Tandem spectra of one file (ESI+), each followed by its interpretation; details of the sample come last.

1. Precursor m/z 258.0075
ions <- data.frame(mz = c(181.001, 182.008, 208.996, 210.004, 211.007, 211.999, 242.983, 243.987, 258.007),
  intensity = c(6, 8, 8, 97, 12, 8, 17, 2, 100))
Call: Ion formula probably C10H12NOS3+. Observed at 8.7 min.
Fragment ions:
  m/z 182.008 C8H8NS2+ (loss of C2H4OS)
  m/z 210.004 C9H8NOS2+ (loss of CH4S)
  m/z 258.007 C10H12NOS3+ (precursor)
Candidates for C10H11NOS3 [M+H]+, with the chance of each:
  CSc1cc(O)c(SC)c2sc(C)nc12 (in silico) (0.13)
  something else (0.87)

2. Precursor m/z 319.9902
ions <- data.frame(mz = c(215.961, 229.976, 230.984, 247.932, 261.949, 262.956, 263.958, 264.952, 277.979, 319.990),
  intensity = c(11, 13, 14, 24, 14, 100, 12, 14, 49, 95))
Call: Reads as inorganic or metal-containing ion. Observed at 8.7 min.

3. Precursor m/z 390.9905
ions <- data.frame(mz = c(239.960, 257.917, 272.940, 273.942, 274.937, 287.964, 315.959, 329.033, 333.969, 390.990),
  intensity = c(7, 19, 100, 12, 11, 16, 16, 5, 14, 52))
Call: Reads as inorganic or metal-containing ion. Observed at 8.8 min.

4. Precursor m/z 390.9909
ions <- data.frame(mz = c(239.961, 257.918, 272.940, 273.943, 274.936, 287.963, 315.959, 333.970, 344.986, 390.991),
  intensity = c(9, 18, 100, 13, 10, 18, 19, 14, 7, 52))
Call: Reads as inorganic or metal-containing ion. Observed at 8.8 min.

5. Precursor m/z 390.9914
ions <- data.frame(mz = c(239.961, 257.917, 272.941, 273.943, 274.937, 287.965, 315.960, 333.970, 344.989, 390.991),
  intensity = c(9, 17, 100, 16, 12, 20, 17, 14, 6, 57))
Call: Reads as inorganic or metal-containing ion. Observed at 8.8 min.

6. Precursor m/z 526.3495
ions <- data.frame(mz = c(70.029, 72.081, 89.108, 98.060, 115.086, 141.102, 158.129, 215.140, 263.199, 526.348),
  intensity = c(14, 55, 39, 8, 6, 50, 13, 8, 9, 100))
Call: Low-mass fragments fit 115.086 C5H11N2O+, 89.108 C4H13N2+, 72.081 C4H10N+, 70.029 C3H4NO+. Observed at 8.8 min.

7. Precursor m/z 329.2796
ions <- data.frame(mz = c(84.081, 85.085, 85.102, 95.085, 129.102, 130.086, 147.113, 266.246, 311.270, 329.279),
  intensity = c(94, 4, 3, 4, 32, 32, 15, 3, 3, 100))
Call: Tentatively Lauroyl Lysine, CCCCCCCCCCCC(=O)NCCCCC(N)C(=O)O or a related isomer (C18H36N2O3, [M+H]+). Likely class: Carboxylic acids and derivatives. Observed at 8.9 min.
Fragment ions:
  m/z 84.081 C5H10N+
  m/z 95.085 C7H11+
  m/z 129.102 C6H13N2O+
  m/z 130.086 C6H12NO2+
  m/z 147.113 C6H15N2O2+
  m/z 329.279 C18H37N2O3+ (precursor)
Candidates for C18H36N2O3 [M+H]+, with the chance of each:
  Lauroyl Lysine, CCCCCCCCCCCC(=O)NCCCCC(N)C(=O)O (0.55)
  Lys-C12:0, CCCCCCCCCCCC(=O)NC(CCCCN)C(=O)O (0.10)
  something else (0.35)

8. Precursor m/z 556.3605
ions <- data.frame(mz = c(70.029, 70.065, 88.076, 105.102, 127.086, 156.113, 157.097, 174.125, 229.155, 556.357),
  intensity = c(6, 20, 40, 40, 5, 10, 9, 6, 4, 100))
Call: Low-mass fragments fit 105.102 C4H13N2O+, 88.076 C4H10NO+, 70.065 C4H8N+, 70.029 C3H4NO+. Observed at 8.9 min.

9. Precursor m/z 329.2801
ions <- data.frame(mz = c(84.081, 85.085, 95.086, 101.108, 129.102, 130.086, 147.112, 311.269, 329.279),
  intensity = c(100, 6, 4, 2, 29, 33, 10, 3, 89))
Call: Tentatively Lauroyl Lysine, CCCCCCCCCCCC(=O)NCCCCC(N)C(=O)O or a related isomer (C18H36N2O3, [M+H]+). Likely class: Carboxylic acids and derivatives. Observed at 8.9 min.
Fragment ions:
  m/z 84.081 C5H10N+
  m/z 129.102 C6H13N2O+
  m/z 130.086 C6H12NO2+
  m/z 147.112 C6H15N2O2+
  m/z 329.279 C18H37N2O3+ (precursor)
Candidates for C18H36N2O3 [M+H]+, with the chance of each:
  Lauroyl Lysine, CCCCCCCCCCCC(=O)NCCCCC(N)C(=O)O (0.54)
  Lys-C12:0, CCCCCCCCCCCC(=O)NC(CCCCN)C(=O)O (0.10)
  something else (0.36)

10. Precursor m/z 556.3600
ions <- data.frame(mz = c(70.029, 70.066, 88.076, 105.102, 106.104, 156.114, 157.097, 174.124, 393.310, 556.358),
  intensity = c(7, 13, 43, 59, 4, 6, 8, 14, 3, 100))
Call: Low-mass fragments fit 105.102 C4H13N2O+, 88.076 C4H10NO+, 70.066 C4H8N+, 70.029 C3H4NO+. Observed at 8.9 min.

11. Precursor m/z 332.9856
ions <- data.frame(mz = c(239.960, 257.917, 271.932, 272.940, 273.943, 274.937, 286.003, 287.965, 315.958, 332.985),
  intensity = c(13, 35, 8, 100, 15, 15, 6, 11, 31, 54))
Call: Reads as inorganic or metal-containing ion. Observed at 8.9 min.

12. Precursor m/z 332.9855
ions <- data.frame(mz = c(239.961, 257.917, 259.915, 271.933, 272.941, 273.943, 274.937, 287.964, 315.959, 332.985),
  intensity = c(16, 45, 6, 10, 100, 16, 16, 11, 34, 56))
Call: Reads as inorganic or metal-containing ion. Observed at 9.0 min.

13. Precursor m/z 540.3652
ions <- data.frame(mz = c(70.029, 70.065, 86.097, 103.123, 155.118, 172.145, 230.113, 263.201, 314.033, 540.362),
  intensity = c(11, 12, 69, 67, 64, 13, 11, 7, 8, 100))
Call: Low-mass fragments fit 103.123 C5H15N2+, 86.097 C5H12N+, 70.065 C4H8N+, 70.029 C3H4NO+. Observed at 9.0 min.

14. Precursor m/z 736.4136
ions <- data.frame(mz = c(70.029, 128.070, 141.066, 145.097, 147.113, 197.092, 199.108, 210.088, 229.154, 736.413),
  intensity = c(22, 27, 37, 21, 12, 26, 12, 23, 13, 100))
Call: Low-mass fragments fit 70.029 C3H4NO+. Observed at 9.0 min.

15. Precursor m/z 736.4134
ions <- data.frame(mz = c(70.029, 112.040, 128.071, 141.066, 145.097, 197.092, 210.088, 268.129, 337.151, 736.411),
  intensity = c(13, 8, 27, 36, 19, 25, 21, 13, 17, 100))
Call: Low-mass fragments fit 112.040 C5H6NO2+, 70.029 C3H4NO+. Observed at 9.1 min.

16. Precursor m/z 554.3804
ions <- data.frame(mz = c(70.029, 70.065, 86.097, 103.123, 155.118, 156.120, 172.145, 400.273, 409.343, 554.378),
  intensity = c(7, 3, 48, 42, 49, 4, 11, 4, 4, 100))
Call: Low-mass fragments fit 103.123 C5H15N2+, 86.097 C5H12N+, 70.065 C4H8N+, 70.029 C3H4NO+. Ranked ion formulas (unconfirmed): C29H52N3O7+ (90% of fragment height). Observed at 9.3 min.

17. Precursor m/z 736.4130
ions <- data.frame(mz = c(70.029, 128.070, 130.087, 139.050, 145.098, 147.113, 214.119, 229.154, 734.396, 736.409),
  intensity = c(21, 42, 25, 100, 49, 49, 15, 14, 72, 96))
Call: Low-mass fragments fit 70.029 C3H4NO+. Observed at 9.3 min.

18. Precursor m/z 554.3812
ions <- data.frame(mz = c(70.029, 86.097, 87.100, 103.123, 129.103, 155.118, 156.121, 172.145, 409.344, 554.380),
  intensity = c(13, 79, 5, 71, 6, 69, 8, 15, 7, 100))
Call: Low-mass fragments fit 103.123 C5H15N2+, 86.097 C5H12N+, 70.029 C3H4NO+. Observed at 9.3 min.

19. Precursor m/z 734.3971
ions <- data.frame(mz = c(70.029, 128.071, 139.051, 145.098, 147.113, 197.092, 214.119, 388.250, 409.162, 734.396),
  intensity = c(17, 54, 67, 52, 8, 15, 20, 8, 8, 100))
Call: Low-mass fragments fit 70.029 C3H4NO+. Observed at 9.3 min.

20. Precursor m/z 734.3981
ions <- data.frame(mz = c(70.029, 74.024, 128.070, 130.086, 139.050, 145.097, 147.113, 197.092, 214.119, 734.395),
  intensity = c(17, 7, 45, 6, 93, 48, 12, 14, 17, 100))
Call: Low-mass fragments fit 74.024 C2H4NO2+, 70.029 C3H4NO+. Observed at 9.3 min.

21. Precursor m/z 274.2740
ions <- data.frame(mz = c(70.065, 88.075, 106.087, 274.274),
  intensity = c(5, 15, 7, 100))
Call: Ion formula C16H36NO2+; adduct and structure open. Observed at 9.3 min.
Fragment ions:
  m/z 70.065 C4H8N+
  m/z 88.075 C4H10NO+
  m/z 106.087 C4H12NO2+
  m/z 274.274 C16H36NO2+ (precursor)
Candidates, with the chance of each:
  Palmitic acid, CCCCCCCCCCCCCCCC(=O)O as [M+NH4]+ (0.30)
  Lauryldiethanolamine, CCCCCCCCCCCCN(CCO)CCO as [M+H]+ (0.04)
  something else (0.66)

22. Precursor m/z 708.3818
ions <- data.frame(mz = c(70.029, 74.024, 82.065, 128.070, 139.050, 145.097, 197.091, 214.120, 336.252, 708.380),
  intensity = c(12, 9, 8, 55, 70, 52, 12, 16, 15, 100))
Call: Low-mass fragments fit 74.024 C2H4NO2+, 70.029 C3H4NO+. Observed at 9.3 min.

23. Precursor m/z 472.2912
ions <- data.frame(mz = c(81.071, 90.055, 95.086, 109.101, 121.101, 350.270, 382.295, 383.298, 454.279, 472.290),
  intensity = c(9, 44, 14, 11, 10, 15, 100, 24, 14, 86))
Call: Likely formula C24H41NO8 ([M+H]+, ion C24H42NO8+). Likely class: Carboxylic acids and derivatives. Observed at 9.4 min.
Fragment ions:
  m/z 81.071 C6H9+
  m/z 90.055 C3H8NO2+
  m/z 95.086 C7H11+
  m/z 109.101 C8H13+
  m/z 121.101 C9H13+
  m/z 350.270 C21H36NO3+
  m/z 382.295 C22H40NO4+ (loss of C2H2O4)
  m/z 454.279 C24H40NO7+ (loss of H2O)
  m/z 472.290 C24H42NO8+ (precursor)

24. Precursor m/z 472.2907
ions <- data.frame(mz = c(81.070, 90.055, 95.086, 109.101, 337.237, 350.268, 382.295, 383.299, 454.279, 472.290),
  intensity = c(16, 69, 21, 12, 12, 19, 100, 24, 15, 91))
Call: Likely formula C24H41NO8 ([M+H]+, ion C24H42NO8+). Observed at 9.4 min.
Fragment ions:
  m/z 81.070 C6H9+
  m/z 90.055 C3H8NO2+
  m/z 95.086 C7H11+
  m/z 109.101 C8H13+
  m/z 337.237 C20H33O4+
  m/z 350.268 C21H36NO3+
  m/z 382.295 C22H40NO4+ (loss of C2H2O4)
  m/z 454.279 C24H40NO7+ (loss of H2O)
  m/z 472.290 C24H42NO8+ (precursor)

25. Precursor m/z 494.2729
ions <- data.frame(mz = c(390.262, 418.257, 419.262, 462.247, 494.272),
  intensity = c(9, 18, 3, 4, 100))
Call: Likely formula C24H41NO8 ([M+Na]+, ion C24H41NNaO8+). Observed at 9.4 min.
Fragment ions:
  m/z 462.247 C23H37NNaO7+ (loss of CH4O)
  m/z 494.272 C24H41NNaO8+ (precursor)

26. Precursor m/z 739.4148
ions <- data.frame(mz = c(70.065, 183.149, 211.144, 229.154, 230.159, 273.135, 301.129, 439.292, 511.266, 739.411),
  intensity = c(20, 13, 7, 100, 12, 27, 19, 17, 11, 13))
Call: Likely formula C37H54N8O8 ([M+H]+, ion C37H55N8O8+). Likely class: Carboxylic acids and derivatives. Observed at 9.4 min.
Fragment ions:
  m/z 70.065 C4H8N+
  m/z 211.144 C11H19N2O2+
  m/z 739.411 C37H55N8O8+ (precursor)

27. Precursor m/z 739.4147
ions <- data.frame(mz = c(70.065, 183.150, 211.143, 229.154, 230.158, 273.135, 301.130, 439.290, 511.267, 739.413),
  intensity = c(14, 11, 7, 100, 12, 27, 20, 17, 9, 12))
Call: Likely formula C37H54N8O8 ([M+H]+, ion C37H55N8O8+). Observed at 9.4 min.
Fragment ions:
  m/z 70.065 C4H8N+
  m/z 739.413 C37H55N8O8+ (precursor)

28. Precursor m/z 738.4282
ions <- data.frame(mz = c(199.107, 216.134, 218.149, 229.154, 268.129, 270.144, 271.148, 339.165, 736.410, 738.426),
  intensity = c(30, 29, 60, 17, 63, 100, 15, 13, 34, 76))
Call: Not annotated. Observed at 9.5 min.

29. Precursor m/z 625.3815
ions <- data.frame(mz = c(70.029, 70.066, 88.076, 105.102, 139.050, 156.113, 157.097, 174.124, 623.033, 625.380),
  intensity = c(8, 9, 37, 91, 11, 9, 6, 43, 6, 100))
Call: Low-mass fragments fit 105.102 C4H13N2O+, 88.076 C4H10NO+, 70.066 C4H8N+, 70.029 C3H4NO+. Observed at 9.5 min.

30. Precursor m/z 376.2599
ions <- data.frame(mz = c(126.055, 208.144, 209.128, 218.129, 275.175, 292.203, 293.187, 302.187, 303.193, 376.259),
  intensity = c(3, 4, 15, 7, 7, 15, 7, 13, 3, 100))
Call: [M+H]+ of C21H33N3O3, probably CC(C)(C)C(=O)Nc1cc(NC(=O)C(C)(C)C)cc(NC(=O)C(C)(C)C)c1. Likely class: Benzene and substituted derivatives. Observed at 9.6 min.
Fragment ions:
  m/z 126.055 C6H8NO2+
  m/z 208.144 C11H18N3O+
  m/z 209.128 C11H17N2O2+
  m/z 218.129 C12H16N3O+
  m/z 275.175 C16H23N2O2+ (piece *c1cc(NC(=O)C(C)(C)C)cc(NC(=O)C(C)(C)C)c1)
  m/z 302.187 C17H24N3O2+ (loss of C4H10O)
  m/z 376.259 C21H34N3O3+ (precursor)
Candidates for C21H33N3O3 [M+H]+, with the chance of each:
  CC(C)(C)C(=O)Nc1cc(NC(=O)C(C)(C)C)cc(NC(=O)C(C)(C)C)c1 (0.71)
  something else (0.29)

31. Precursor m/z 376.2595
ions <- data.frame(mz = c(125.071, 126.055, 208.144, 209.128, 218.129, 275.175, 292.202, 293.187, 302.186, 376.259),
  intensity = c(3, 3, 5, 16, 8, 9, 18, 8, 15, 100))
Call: [M+H]+ of C21H33N3O3, probably CC(C)(C)C(=O)Nc1cc(NC(=O)C(C)(C)C)cc(NC(=O)C(C)(C)C)c1. Observed at 9.6 min.
Fragment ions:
  m/z 125.071 C6H9N2O+
  m/z 126.055 C6H8NO2+
  m/z 208.144 C11H18N3O+
  m/z 209.128 C11H17N2O2+
  m/z 218.129 C12H16N3O+
  m/z 275.175 C16H23N2O2+ (piece *c1cc(NC(=O)C(C)(C)C)cc(NC(=O)C(C)(C)C)c1)
  m/z 292.202 C16H26N3O2+ (piece *Nc1cc(NC(=O)C(C)(C)C)cc(NC(=O)C(C)(C)C)c1)
  m/z 302.186 C17H24N3O2+ (loss of C4H10O)
  m/z 376.259 C21H34N3O3+ (precursor)
Candidates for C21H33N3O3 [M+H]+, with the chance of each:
  CC(C)(C)C(=O)Nc1cc(NC(=O)C(C)(C)C)cc(NC(=O)C(C)(C)C)c1 (0.71)
  something else (0.29)

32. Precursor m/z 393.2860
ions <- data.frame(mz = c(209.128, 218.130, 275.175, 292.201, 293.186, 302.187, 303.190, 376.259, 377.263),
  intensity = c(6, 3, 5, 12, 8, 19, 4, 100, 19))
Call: [M+NH4]+ of C21H33N3O3; best candidate, uncertain: CC(C)(C)C(=O)Nc1cc(NC(=O)C(C)(C)C)cc(NC(=O)C(C)(C)C)c1. Likely class: Benzene and substituted derivatives. Observed at 9.6 min.
Fragment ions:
  m/z 209.128 C11H17N2O2+
  m/z 275.175 C16H23N2O2+
  m/z 292.201 C16H26N3O2+
  m/z 293.186 C16H25N2O3+
  m/z 376.259 C21H34N3O3+ (loss of NH3)
Candidates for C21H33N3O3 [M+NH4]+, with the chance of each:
  CC(C)(C)C(=O)Nc1cc(NC(=O)C(C)(C)C)cc(NC(=O)C(C)(C)C)c1 (0.67)
  N-[3,5-bis(2-methylbutanoylamino)phenyl]-2-methylbutanamide, CCC(C)C(=O)Nc1cc(NC(=O)C(C)CC)cc(NC(=O)C(C)CC)c1 (0.05)
  something else (0.28)

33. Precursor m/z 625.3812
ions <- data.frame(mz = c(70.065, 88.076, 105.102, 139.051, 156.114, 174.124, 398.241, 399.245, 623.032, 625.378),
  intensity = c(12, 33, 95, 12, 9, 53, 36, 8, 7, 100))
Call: Low-mass fragments fit 105.102 C4H13N2O+, 88.076 C4H10NO+, 70.065 C4H8N+. Observed at 9.6 min.

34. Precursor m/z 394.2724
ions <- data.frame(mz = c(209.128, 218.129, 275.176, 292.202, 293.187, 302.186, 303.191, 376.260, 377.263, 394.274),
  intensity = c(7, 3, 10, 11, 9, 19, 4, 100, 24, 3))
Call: Likely formula C21H35N3O4 ([M+H]+, ion C21H36N3O4+). Observed at 9.6 min.
Fragment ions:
  m/z 209.128 C11H17N2O2+
  m/z 275.176 C16H23N2O2+
  m/z 292.202 C16H26N3O2+
  m/z 293.187 C16H25N2O3+
  m/z 376.260 C21H34N3O3+ (loss of H2O)
  m/z 394.274 C21H36N3O4+ (precursor)
Candidates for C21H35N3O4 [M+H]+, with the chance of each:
  CC(C)(C)C(=O)NCC1OC(Cc2cc(CN3CCCCC3)on2)CCC1O (in silico) (0.10)
  something else (0.90)

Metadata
Organism or sample type: Burkholderia
Acquired on: impact
Time: 48 h
Medium: LB
Strain: Burkholderia cenocepacia J2315
Extract: solid-phase extraction
Study: Burkholderia trimethoprim LB
